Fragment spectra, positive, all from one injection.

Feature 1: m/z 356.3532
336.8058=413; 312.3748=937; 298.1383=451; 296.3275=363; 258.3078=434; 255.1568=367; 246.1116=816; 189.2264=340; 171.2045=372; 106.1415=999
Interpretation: Ion formula C22H46NO2+; adduct and structure open. Some main peaks are unassigned, so the spectrum may be mixed. Elutes at 15.6 min.

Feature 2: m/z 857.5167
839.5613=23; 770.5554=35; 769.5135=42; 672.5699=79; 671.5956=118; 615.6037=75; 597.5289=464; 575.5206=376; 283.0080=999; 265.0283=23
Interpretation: Best ion formula, uncertain: C43H79NaO13P+. This scan alone may not settle the call. Elutes at 15.2 min.

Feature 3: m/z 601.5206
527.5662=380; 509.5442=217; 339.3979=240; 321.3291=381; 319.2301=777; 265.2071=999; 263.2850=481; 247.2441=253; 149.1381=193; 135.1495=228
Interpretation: Best ion formula, uncertain: C39H69O4+. This scan alone may not settle the call. Some main peaks are unassigned, so the spectrum may be mixed. Elutes at 15.6 min.

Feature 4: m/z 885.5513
867.5645=48; 854.5546=186; 827.6246=35; 800.6387=95; 741.6041=148; 630.2644=34; 625.5223=999 [C41H69O4+]; 343.4109=31; 339.3951=52; 283.0592=50 [C9H16O8P+]
Interpretation: Likely the lipid PI 38:5 (C47H81O13P, [M+H]+). Elutes at 15.5 min.

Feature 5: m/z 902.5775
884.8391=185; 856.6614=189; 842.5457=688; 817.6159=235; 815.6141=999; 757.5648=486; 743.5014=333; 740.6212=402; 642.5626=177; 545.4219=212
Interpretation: Best ion formula, uncertain: C47H85NO13P+. Elutes at 15.3 min.

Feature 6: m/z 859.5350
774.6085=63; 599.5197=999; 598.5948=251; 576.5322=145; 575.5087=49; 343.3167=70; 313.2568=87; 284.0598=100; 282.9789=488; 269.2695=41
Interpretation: Best ion formula, uncertain: C50H76NaO10+. This scan alone may not settle the call. Elutes at 15.2 min.

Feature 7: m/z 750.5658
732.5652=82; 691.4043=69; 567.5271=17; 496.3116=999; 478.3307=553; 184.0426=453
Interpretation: Best ion formula, uncertain: C40H81NO9P+. This scan alone may not settle the call. Elutes at 15.4 min.

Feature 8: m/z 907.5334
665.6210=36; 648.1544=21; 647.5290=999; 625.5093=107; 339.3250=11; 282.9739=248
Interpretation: Ion C47H81NaO13P+, likely [M+Na]+ of C47H81O13P; structure open. This scan alone may not settle the call. Elutes at 15.3 min.

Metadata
Species: Homo sapiens
Instrument: LTQ Orbitrap Velos
Treatment: viral protein orf8 plasmid
Time: 48 h
Strain: HEK293T
Material: cells
Data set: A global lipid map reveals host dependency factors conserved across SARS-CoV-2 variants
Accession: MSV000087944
